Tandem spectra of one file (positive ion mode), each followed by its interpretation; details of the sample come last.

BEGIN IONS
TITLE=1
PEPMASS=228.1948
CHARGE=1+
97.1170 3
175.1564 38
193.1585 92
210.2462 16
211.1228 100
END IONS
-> Ion formula C13H26NO2+; adduct and structure open. Eluted at 27.2 min.
Peak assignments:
193.1585 C13H21O+

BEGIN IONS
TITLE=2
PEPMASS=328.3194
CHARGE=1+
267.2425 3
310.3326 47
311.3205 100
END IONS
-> Ion formula C20H42NO2+; adduct and structure open. Eluted at 26.3 min.

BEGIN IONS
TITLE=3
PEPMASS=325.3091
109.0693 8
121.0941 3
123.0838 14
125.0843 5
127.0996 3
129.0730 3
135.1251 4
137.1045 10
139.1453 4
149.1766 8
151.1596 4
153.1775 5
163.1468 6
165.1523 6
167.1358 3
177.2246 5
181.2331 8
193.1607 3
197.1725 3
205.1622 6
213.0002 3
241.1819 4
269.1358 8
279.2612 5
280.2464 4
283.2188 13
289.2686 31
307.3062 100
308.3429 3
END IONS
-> Ion formula C21H41O2+; adduct and structure open. This scan alone may not settle the call. Some main peaks are unassigned, so the spectrum may be mixed. Eluted at 27.1 min.

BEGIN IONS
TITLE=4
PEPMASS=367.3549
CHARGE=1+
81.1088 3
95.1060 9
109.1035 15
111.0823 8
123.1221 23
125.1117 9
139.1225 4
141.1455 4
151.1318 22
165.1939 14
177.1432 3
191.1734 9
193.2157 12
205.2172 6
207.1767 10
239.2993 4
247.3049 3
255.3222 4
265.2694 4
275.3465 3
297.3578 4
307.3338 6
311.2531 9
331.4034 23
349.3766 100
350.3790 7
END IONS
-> Ion formula C24H47O2+; adduct and structure open. This scan alone may not settle the call. Some main peaks are unassigned, so the spectrum may be mixed. Eluted at 27.1 min.

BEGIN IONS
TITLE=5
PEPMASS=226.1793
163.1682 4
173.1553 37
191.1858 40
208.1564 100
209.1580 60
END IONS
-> Ion formula C13H24NO2+; adduct and structure open. This scan alone may not settle the call. Some main peaks are unassigned, so the spectrum may be mixed. Eluted at 27.2 min.

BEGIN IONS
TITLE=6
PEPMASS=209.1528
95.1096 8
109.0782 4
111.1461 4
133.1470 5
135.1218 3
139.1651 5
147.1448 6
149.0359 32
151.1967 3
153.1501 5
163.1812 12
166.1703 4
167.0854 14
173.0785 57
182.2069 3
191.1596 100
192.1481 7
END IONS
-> Best ion formula, uncertain: C13H21O2+. Some main peaks are unassigned, so the spectrum may be mixed. Eluted at 27.0 min.

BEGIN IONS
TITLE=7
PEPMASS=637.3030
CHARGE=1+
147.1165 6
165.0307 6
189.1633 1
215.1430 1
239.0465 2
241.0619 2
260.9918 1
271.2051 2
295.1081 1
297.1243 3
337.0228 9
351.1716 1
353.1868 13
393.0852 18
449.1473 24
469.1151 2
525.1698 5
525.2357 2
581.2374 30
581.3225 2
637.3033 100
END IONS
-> Best ion formula, uncertain: C33H51O8P2+. Eluted at 27.1 min.
Peak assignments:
637.3033 C33H51O8P2+ (precursor)
469.1151 C21H27O8P2+
449.1473 C19H31O8P2+
393.0852 C15H23O8P2+
353.1868 C19H30O4P+
337.0228 C11H15O8P2+
297.1243 C15H22O4P+
271.2051 C19H27O+
260.9918 C5H11O8P2+
241.0619 C11H14O4P+
239.0465 C11H12O4P+
215.1430 C15H19O+
165.0307 C5H10O4P+
147.1165 C11H15+
Chance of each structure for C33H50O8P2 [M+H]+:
CC(C)(C)c1ccc(OP2(=O)OCC3(CO2)COP(=O)(Oc2ccc(C(C)(C)C)cc2C(C)(C)C)OC3)c(C(C)(C)C)c1: 0.41
other: 0.59

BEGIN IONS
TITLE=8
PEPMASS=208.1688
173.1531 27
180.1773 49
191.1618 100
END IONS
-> Ion formula C13H22NO+; adduct and structure open. This scan alone may not settle the call. Some main peaks are unassigned, so the spectrum may be mixed. Eluted at 27.2 min.

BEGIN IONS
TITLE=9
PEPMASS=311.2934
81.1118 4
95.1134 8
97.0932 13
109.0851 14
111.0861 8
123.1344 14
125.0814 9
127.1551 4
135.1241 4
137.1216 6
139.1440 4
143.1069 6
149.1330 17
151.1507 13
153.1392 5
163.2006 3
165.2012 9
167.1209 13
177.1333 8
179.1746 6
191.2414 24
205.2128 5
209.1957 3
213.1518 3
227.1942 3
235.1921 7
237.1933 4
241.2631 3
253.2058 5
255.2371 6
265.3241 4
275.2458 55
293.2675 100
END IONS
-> Best ion formula, uncertain: C20H39O2+. Some main peaks are unassigned, so the spectrum may be mixed. Eluted at 26.5 min.

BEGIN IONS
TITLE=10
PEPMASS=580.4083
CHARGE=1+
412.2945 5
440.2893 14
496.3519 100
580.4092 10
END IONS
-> Best ion formula, uncertain: C35H54N3O4+. Eluted at 27.3 min.
Peak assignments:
580.4092 C35H54N3O4+ (precursor)
496.3519 C30H46N3O3+
440.2893 C26H38N3O3+
412.2945 C25H38N3O2+

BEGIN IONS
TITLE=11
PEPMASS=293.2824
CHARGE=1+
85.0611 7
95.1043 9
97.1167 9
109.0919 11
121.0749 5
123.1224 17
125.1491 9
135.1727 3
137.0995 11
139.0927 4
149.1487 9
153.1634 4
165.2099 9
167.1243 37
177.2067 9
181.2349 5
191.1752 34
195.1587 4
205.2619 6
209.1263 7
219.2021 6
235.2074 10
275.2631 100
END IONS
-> Ion formula C20H37O+; adduct and structure open. This scan alone may not settle the call. Some main peaks are unassigned, so the spectrum may be mixed. Eluted at 26.9 min.

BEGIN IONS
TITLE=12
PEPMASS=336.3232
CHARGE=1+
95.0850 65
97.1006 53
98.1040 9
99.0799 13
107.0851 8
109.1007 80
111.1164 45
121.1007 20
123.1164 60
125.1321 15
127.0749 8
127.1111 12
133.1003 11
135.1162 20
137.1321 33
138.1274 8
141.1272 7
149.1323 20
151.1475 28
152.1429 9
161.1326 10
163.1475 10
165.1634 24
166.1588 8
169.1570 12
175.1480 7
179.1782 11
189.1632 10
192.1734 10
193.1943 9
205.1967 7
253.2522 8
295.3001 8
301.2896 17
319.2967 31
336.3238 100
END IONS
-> Best ion formula, uncertain: C22H42NO+. This scan alone may not settle the call. Eluted at 27.2 min.
Peak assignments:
336.3238 C22H42NO+ (precursor)
253.2522 C17H33O+
193.1943 C14H25+
192.1734 C13H22N+
179.1782 C13H23+
175.1480 C13H19+
166.1588 C11H20N+
165.1634 C12H21+
163.1475 C12H19+
161.1326 C12H17+
152.1429 C10H18N+
151.1475 C11H19+
149.1323 C11H17+
141.1272 C9H17O+
138.1274 C9H16N+
137.1321 C10H17+
135.1162 C10H15+
133.1003 C10H13+
127.1111 C8H15O+
125.1321 C9H17+
123.1164 C9H15+
121.1007 C9H13+
111.1164 C8H15+
109.1007 C8H13+
107.0851 C8H11+
99.0799 C6H11O+
97.1006 C7H13+
95.0850 C7H11+

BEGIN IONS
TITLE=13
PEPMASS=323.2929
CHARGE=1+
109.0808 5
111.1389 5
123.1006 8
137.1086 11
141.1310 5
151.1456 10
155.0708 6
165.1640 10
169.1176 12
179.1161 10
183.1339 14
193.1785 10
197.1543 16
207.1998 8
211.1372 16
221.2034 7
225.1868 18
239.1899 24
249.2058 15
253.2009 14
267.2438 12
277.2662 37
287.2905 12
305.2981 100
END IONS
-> Ion formula C21H39O2+; adduct and structure open. This scan alone may not settle the call. Some main peaks are unassigned, so the spectrum may be mixed. Eluted at 26.2 min.

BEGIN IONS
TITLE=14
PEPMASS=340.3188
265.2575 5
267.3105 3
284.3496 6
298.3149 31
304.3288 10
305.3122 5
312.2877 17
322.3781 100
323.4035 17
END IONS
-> Ion formula C21H42NO2+; adduct and structure open. This scan alone may not settle the call. Eluted at 26.8 min.

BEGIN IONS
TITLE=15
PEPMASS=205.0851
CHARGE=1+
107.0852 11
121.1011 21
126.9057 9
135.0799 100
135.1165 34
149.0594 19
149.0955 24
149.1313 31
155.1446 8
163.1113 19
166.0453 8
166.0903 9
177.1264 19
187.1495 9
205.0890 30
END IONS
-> Best ion formula, uncertain: C12H13O3+. Eluted at 26.8 min.
Peak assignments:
149.0955 C10H13O+
149.0594 C9H9O2+
135.0799 C9H11O+
121.1011 C9H13+
107.0852 C8H11+

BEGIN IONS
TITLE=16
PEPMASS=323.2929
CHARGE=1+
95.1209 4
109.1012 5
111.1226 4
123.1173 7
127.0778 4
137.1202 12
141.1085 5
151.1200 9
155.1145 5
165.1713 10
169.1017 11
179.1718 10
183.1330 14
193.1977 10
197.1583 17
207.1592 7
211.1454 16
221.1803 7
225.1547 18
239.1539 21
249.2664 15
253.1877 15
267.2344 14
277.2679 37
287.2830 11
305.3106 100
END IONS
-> Ion formula C21H39O2+; adduct and structure open. This scan alone may not settle the call. Some main peaks are unassigned, so the spectrum may be mixed. Eluted at 27.3 min.

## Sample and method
Organism or sample type: Homo sapiens
MS platform: LTQ Orbitrap Velos
Study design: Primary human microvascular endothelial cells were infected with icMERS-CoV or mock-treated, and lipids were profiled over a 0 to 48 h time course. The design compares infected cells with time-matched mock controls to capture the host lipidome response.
Treatment: icMERS-CoV infection
Extract: MPLEx chloroform phase (lipids)
Method: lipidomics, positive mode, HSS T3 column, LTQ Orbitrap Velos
Time: 24 h
Material: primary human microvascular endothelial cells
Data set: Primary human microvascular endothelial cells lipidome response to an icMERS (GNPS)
